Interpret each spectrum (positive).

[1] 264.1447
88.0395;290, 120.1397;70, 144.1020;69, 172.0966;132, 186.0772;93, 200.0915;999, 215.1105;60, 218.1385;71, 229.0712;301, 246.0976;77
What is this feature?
Ion C11H22NO6+, likely [M+H]+ of C11H21NO6; structure open. Confidence 0.71. RT 2.9 min.
Peak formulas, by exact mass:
  88.0395: C3H6NO2+
  144.1020: C7H14NO2+
  172.0966: C8H14NO3+ loss of C3H8O3
  186.0772: C8H12NO4+ loss of C3H10O2
  200.0915: C9H14NO4+ loss of C2H8O2
  218.1385: C10H20NO4+ loss of CH2O2

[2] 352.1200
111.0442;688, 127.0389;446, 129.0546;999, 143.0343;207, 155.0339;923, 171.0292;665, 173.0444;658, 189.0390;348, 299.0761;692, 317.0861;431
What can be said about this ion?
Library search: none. No confident formula. Low-mass fragments fit 111.0442 C6H7O2+. RT 2.9 min.

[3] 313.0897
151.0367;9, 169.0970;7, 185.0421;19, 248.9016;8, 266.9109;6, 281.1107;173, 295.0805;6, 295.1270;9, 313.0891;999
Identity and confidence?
Ion C12H18NaO8+, likely [M+Na]+ of C12H18O8; structure open. RT 2.9 min.

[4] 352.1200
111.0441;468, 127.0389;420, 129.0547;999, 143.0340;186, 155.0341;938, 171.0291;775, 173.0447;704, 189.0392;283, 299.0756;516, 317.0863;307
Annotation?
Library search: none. Ranked ion formulas (unconfirmed): C11H23NNaO10+, score 0.11. Low-mass fragments fit 111.0441 C6H7O2+. RT 3.0 min.

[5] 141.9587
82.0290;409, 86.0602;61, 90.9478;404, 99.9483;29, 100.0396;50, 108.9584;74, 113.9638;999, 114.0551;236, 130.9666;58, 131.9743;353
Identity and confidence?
Likely inorganic or metal-containing ion. Confidence 0.80. RT 3.0 min.

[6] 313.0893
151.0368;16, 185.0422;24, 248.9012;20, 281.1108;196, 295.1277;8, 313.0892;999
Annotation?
Ion C12H18NaO8+, likely [M+Na]+ of C12H18O8; structure open. RT 3.0 min.

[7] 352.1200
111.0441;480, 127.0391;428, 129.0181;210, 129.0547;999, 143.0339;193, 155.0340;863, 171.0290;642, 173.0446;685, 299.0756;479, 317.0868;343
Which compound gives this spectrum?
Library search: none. Ranked ion formulas (unconfirmed): C11H23NNaO10+, score 0.14. Low-mass fragments fit 129.0547 C6H9O3+, 127.0391 C6H7O3+. RT 3.1 min.

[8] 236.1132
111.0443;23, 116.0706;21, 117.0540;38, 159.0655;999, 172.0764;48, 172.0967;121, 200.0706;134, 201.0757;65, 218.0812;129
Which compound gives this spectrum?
[M+NH4]+ of C9H14O6; probably triacetin, CC(=O)OCC(COC(C)=O)OC(C)=O or a near isomer. Confidence 0.81. RT 3.1 min.
Candidates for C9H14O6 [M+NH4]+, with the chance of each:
  triacetin, CC(=O)OCC(COC(C)=O)OC(C)=O, p=45%
  not listed, p=55%
Peak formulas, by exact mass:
  159.0655: C7H11O4+ loss of C2H7NO2
  172.0967: C8H14NO3+ loss of CH2O2 + H2O

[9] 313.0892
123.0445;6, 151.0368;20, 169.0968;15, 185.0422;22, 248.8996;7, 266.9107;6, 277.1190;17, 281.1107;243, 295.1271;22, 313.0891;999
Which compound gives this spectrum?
Ion C12H18NaO8+, likely [M+Na]+ of C12H18O8; structure open. RT 3.1 min.

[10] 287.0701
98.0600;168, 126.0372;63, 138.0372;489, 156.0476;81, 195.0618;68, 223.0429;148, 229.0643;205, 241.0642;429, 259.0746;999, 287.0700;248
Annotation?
Ion C11H15N2O5S+, likely [M+H]+ of C11H14N2O5S; structure open. Confidence 0.75. RT 3.1 min.
Peak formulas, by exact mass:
  98.0600: C5H8NO+
  126.0372: C6H8NS+
  138.0372: C7H8NS+
  156.0476: C7H10NOS+
  229.0643: C9H13N2O3S+ loss of C2H2O2
  241.0642: C10H13N2O3S+ loss of CH2O2
  259.0746: C10H15N2O4S+ loss of CO
  287.0700: C11H15N2O5S+ (precursor)

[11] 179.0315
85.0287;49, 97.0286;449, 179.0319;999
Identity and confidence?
Ion C7H8NaO4+, likely [M+Na]+ of C7H8O4; structure open. This ion alone may not settle the call. Confidence 0.88. RT 3.2 min.
Peak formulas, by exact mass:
  85.0287: C4H5O2+ loss of C3H3NaO2
  97.0286: C5H5O2+ loss of C2H3NaO2
  179.0319: C7H8NaO4+ (precursor)

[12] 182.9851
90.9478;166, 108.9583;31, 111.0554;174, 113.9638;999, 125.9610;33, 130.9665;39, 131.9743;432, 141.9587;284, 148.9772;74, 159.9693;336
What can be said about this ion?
Likely inorganic or metal-containing ion. Confidence 0.80. RT 3.2 min.

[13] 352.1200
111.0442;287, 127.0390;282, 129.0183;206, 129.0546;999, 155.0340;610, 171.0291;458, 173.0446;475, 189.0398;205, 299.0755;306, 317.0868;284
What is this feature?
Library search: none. Ranked ion formulas (unconfirmed): C11H23NNaO10+, score 0.10. Low-mass fragments fit 111.0442 C6H7O2+. RT 3.2 min.

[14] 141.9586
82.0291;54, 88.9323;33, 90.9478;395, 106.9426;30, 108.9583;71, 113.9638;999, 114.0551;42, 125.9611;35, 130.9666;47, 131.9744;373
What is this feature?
Likely inorganic or metal-containing ion. Confidence 0.80. RT 3.2 min.

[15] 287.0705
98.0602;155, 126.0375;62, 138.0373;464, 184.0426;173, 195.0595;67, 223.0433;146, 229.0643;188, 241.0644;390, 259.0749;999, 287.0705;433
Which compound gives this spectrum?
Ion C11H15N2O5S+, likely [M+H]+ of C11H14N2O5S; structure open. Confidence 0.74. RT 3.2 min.
Peak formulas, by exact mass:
  98.0602: C5H8NO+
  126.0375: C6H8NS+
  138.0373: C7H8NS+
  184.0426: C8H10NO2S+
  195.0595: C9H11N2OS+ loss of C2H4O4
  229.0643: C9H13N2O3S+ loss of C2H2O2
  241.0644: C10H13N2O3S+ loss of CH2O2
  259.0749: C10H15N2O4S+ loss of CO
  287.0705: C11H15N2O5S+ (precursor)

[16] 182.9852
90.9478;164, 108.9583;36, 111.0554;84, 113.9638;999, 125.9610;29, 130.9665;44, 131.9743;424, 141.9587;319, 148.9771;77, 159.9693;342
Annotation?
Likely inorganic or metal-containing ion. Confidence 0.80. RT 3.3 min.

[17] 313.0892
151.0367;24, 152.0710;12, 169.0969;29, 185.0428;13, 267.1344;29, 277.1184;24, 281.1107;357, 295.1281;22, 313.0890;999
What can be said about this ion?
Ion C12H18NaO8+, likely [M+Na]+ of C12H18O8; structure open. RT 3.3 min.

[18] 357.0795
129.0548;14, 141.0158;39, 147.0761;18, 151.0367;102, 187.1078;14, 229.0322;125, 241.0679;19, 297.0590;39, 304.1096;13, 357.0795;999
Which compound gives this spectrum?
Ion C13H18NaO10+, likely [M+Na]+ of C13H18O10; structure open. Class: Carboxylic acids and derivatives. Confidence 0.89. RT 3.4 min.
Peak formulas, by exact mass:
  129.0548: C6H9O3+
  141.0158: C4H6NaO4+
  151.0367: C6H8NaO3+
  229.0322: C7H10NaO7+
  241.0679: C9H14NaO6+
  297.0590: C11H14NaO8+ loss of C2H4O2
  357.0795: C13H18NaO10+ (precursor)

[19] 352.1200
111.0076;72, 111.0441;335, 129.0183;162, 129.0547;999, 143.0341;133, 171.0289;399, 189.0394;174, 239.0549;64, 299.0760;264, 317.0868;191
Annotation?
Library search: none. No confident formula. Low-mass fragments fit 111.0441 C6H7O2+, 111.0076 C5H3O3+. RT 3.4 min.

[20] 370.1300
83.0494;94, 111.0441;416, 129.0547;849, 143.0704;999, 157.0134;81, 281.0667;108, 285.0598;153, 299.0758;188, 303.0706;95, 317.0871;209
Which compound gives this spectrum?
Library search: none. No confident formula. Low-mass fragments fit 143.0704 C7H11O3+, 129.0547 C6H9O3+, 111.0441 C6H7O2+, 83.0494 C5H7O+. RT 3.4 min.

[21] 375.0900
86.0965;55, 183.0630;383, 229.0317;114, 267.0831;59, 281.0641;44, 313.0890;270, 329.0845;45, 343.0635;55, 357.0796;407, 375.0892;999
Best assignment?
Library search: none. No confident formula. Precursor loses H2O to 357.0796, CH4O to 343.0635, CH2O2 to 329.0845, C6H10O4 to 229.0317. Low-mass fragments fit 86.0965 C5H12N+. RT 3.4 min.

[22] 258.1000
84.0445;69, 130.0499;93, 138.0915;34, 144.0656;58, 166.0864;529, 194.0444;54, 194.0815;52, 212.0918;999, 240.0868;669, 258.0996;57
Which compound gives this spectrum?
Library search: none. No confident formula. Low-mass fragments fit 84.0445 C4H6NO+. RT 3.4 min.

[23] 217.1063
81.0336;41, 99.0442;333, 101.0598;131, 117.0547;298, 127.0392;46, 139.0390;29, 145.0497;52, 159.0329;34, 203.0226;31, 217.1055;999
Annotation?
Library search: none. Ranked ion formulas (unconfirmed): C10H17O5+, score 0.81. Assuming C10H17O5+: peaks explained: 145.0497 C6H9O4+, 139.0390 C7H7O3+, 127.0392 C6H7O3+, 117.0547 C5H9O3+, 101.0598 C5H9O2+, 99.0442 C5H7O2+, 81.0336 C5H5O+. RT 3.4 min.

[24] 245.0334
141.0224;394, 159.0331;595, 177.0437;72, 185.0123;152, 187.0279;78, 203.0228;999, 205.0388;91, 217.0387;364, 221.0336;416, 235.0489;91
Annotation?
Reads as calcium adduct ion (CaC8H13O6+). Confidence 0.90. RT 3.5 min.

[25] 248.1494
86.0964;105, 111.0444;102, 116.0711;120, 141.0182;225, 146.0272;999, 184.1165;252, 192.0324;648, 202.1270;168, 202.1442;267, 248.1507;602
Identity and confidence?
Ion formula C11H22NO5+; adduct and structure open. A better scan would help confirm this. Much of the strong signal is not assigned to this ion. RT 3.5 min.

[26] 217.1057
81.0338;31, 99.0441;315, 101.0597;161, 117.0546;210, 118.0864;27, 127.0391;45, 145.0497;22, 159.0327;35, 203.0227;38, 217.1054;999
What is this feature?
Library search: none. Ranked ion formulas (unconfirmed): C8H18NaO5+, score 0.16. Low-mass fragments fit 127.0391 C6H7O3+, 117.0546 C5H9O3+, 99.0441 C5H7O2+, 81.0338 C5H5O+. RT 3.5 min.

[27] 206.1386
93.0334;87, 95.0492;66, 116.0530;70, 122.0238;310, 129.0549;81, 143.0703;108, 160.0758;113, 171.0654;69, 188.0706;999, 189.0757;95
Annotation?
Tentative composition C9H20NO4+. Much of the strong signal is not assigned to this ion. RT 3.6 min.

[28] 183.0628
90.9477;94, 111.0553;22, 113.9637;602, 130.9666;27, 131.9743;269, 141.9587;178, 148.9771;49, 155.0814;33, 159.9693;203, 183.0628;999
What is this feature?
Tentative composition C7H12NaO4+. Much of the strong signal is not assigned to this ion. RT 3.6 min.

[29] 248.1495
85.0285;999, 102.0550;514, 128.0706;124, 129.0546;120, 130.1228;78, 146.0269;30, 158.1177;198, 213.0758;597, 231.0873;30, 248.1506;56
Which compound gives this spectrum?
Ion C11H22NO5+, likely [M+H]+ of C11H21NO5; structure open. Confidence 0.72. RT 3.7 min.
Peak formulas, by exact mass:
  85.0285: C4H5O2+
  102.0550: C4H8NO2+
  128.0706: C6H10NO2+
  129.0546: C6H9O3+
  130.1228: C7H16NO+
  158.1177: C8H16NO2+ loss of C3H6O3
  248.1506: C11H22NO5+ (precursor)

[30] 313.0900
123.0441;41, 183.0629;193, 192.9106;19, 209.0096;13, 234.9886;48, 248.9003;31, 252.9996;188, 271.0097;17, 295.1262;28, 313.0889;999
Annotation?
Tentative composition C12H18NaO8+. This ion alone may not settle the call. RT 3.7 min.

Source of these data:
Species: Serratia plymuthica
Instrument: Q-Exactive
Preparation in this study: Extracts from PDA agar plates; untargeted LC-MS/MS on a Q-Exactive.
Sample metadata: medium: PDA agar; treatment: monoculture
Dataset: Fusarium - Serratia Interaction
Tags: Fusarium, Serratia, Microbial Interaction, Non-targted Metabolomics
